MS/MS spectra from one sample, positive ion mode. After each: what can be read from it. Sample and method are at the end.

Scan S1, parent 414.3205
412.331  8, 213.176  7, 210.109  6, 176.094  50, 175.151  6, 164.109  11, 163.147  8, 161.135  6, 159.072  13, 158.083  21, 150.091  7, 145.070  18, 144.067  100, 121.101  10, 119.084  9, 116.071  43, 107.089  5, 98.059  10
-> Ion C23H44NO5+, likely [M+H]+ of C23H43NO5; structure open. Some main peaks are unassigned, so the spectrum may be mixed. RT = 459 s

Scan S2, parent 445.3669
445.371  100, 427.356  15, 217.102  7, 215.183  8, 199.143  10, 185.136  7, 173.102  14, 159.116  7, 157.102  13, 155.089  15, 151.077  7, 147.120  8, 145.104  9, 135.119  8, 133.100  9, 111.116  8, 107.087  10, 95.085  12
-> Ion formula probably C29H49O3+. RT = 467 s

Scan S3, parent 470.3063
468.456  4, 468.240  21, 468.198  4, 467.235  8, 344.211  20, 343.205  63 <C25H27O+ (loss of C7H13NO)>, 266.158  18, 265.158  100 <C19H21O+>, 237.167  4, 235.109  10, 225.126  10 <C16H17O+>, 209.091  5, 187.114  6, 167.990  6, 147.117  4, 140.109  5, 105.070  4, 95.085  4 <C7H11+>
-> Ion formula probably C32H40NO2+. Confidence 0.54. RT = 469 s

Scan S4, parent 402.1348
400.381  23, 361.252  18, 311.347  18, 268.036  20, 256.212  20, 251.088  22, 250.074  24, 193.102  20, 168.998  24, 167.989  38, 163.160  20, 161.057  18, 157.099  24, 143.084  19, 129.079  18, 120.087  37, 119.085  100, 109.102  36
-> Small ions: 119.085 C9H11+, 109.102 C8H13+. RT = 471 s

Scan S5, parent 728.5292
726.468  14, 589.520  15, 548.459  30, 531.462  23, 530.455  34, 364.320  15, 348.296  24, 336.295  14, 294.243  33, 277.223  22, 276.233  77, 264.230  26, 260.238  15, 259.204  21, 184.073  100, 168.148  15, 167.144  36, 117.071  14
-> Small ions: 117.071 C9H9+. RT = 472 s

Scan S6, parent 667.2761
667.272  59 <precursor>, 665.453  24, 637.267  16 <C36H37N4O7+ (loss of CH2O)>, 636.246  26, 635.250  78 <C36H35N4O7+ (loss of CH4O)>, 608.259  40, 607.259  24 <C35H35N4O6+ (loss of C2H4O2)>, 594.237  39, 593.239  82 <C34H33N4O6+ (loss of C3H6O2)>, 576.237  14, 575.227  19 <C34H31N4O5+ (loss of C3H8O3)>, 551.249  19, 550.250  26, 549.245  100, 517.222  56, 494.226  32, 479.209  15, 117.070  20 <C9H9+>
-> Ion C37H39N4O8+, likely [M+H]+ of C37H38N4O8; structure open. Class: Tetrapyrroles and derivatives. Confidence 0.84. RT = 472 s

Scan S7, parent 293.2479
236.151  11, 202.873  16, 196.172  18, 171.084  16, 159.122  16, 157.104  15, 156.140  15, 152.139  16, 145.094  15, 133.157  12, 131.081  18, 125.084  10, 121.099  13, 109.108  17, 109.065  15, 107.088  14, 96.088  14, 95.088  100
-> The ion is C19H33O2+. This scan alone may not settle the call. Some main peaks are unassigned, so the spectrum may be mixed. RT = 472 s

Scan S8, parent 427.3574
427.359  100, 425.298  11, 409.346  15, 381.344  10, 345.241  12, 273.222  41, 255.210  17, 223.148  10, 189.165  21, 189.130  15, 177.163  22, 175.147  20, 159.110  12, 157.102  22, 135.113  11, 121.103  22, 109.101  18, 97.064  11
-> The ion is C29H47O2+. RT = 486 s

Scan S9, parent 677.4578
677.459  100 <precursor>, 675.478  4, 675.442  8, 646.437  16, 645.435  55 <C36H62NaO8+ (loss of CH4O)>, 618.409  3, 617.404  9 <C34H58NaO8+ (loss of C3H8O)>, 592.291  5, 315.190  4 <C18H28NaO3+>, 294.145  3, 289.218  3 <C19H29O2+>, 208.128  3, 181.019  3, 176.129  3, 137.097  3 <C9H13O+>, 134.076  3, 96.048  3, 95.088  4
-> Ion formula probably C37H66NaO9+. Confidence 0.57. RT = 486 s

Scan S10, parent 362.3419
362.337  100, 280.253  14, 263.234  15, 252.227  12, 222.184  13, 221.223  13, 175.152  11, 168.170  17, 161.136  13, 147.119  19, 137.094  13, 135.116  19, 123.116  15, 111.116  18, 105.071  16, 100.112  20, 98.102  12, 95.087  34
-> Small ions: 135.116 C10H15+, 111.116 C8H15+, 105.071 C8H9+, 100.112 C6H14N+, 95.087 C7H11+. RT = 490 s

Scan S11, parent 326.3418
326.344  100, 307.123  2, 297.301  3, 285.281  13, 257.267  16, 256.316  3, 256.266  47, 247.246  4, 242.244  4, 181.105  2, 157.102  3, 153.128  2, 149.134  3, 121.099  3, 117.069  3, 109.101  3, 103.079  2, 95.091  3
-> The ion is C21H44NO+. RT = 496 s

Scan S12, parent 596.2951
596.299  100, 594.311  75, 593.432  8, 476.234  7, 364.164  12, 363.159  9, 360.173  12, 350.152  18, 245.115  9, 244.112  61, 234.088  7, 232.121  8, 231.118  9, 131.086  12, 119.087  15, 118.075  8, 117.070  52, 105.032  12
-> Small ions: 131.086 C10H11+, 119.087 C9H11+, 117.070 C9H9+. RT = 496 s

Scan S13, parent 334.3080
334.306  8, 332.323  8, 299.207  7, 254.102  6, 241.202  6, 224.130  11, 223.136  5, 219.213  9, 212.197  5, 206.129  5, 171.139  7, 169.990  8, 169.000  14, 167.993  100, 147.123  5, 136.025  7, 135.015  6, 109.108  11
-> Ion formula probably C20H41NNaO+. Another ion of the same compound would help confirm this. Some main peaks are unassigned, so the spectrum may be mixed. RT = 512 s

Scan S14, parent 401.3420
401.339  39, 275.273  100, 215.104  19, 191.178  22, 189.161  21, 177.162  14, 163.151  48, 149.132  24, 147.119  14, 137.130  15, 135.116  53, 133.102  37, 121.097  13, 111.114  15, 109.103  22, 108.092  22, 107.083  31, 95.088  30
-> The ion is C27H45O2+. This scan alone may not settle the call. RT = 516 s

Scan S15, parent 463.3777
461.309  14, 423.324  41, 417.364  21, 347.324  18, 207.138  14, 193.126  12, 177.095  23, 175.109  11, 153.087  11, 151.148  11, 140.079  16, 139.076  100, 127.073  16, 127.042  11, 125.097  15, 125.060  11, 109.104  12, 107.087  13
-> Ion formula probably C29H51O4+. Some main peaks are unassigned, so the spectrum may be mixed. RT = 516 s

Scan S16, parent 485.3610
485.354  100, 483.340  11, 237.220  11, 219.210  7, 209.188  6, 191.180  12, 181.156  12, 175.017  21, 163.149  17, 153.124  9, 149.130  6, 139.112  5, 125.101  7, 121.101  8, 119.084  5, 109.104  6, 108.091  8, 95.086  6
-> Small ions: 163.149 C12H19+, 121.101 C9H13+, 95.086 C7H11+. RT = 517 s

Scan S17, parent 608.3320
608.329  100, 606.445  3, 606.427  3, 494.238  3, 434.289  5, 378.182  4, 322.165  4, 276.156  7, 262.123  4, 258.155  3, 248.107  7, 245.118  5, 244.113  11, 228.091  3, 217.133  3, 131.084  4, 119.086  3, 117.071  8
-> Small ions: 119.086 C9H11+, 117.071 C9H9+. RT = 517 s

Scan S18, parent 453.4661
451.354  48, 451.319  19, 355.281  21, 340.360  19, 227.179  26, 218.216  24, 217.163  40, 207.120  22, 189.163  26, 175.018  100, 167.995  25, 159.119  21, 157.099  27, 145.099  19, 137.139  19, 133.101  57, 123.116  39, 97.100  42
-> Ion formula probably C30H61O2+. Some main peaks are unassigned, so the spectrum may be mixed. RT = 520 s

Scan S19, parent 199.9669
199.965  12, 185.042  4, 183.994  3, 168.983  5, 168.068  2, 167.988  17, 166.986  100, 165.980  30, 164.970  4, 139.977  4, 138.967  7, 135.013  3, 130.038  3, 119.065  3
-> Ion formula probably C7H6NS3+. This scan alone may not settle the call. Confidence 0.69. RT = 524 s

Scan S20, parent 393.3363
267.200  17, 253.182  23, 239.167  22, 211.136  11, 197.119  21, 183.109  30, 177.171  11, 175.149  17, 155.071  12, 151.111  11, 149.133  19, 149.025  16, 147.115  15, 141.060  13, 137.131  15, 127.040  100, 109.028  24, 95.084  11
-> Ion formula probably C25H45O3+. RT = 531 s

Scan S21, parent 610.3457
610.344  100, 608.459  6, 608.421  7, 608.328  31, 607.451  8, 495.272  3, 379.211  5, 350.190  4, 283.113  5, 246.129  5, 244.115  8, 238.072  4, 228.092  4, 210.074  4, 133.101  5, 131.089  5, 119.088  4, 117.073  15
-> Small ions: 133.101 C10H13+. RT = 533 s

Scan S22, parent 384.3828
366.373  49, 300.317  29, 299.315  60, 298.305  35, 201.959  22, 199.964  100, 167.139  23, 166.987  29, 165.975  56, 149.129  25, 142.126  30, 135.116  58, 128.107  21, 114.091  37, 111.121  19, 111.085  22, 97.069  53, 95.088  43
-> Ion formula probably C24H50NO2+. Some main peaks are unassigned, so the spectrum may be mixed. RT = 539 s

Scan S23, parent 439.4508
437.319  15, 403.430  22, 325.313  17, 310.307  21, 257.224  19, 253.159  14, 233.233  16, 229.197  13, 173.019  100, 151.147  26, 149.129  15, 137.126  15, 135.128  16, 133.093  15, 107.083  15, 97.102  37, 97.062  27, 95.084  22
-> Neutral losses: 2 H2O to 403.430. Small ions: 97.102 C7H13+. RT = 541 s

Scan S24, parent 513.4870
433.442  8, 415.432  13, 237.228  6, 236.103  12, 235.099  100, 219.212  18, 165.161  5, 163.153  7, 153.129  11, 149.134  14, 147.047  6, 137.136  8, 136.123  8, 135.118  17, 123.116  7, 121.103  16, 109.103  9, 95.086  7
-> Small ions: 153.129 C10H17O+, 95.086 C7H11+. RT = 547 s

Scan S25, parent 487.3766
487.376  100 <precursor>, 457.359  6, 456.351  28, 455.350  83 <C30H47O3+ (loss of CH4O)>, 424.357  5, 358.316  5, 287.196  5, 276.078  5, 258.188  5, 239.104  5, 209.193  5, 203.107  8 <C13H15O2+>, 176.109  6, 167.067  5, 165.168  7, 111.119  8, 110.090  5, 97.096  6
-> Ion formula probably C31H51O4+. Confidence 0.59. RT = 548 s

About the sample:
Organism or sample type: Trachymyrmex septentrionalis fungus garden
MS platform: maXis
Preparation in this study: Fungus gardens extracted with dichloromethane:methanol 2:1; UltiMate 3000 UPLC, Kinetex C18 1.7 um 50x2.1 mm column, maXis Q-TOF, ESI positive.
Sample: extract: dichloromethane-methanol 2:1; method: reverse phase C18, ESI positive, maXis Q-TOF; material: fungus garden; latitude and longitude as deposited: 34.92 N, 79.35 W
Project: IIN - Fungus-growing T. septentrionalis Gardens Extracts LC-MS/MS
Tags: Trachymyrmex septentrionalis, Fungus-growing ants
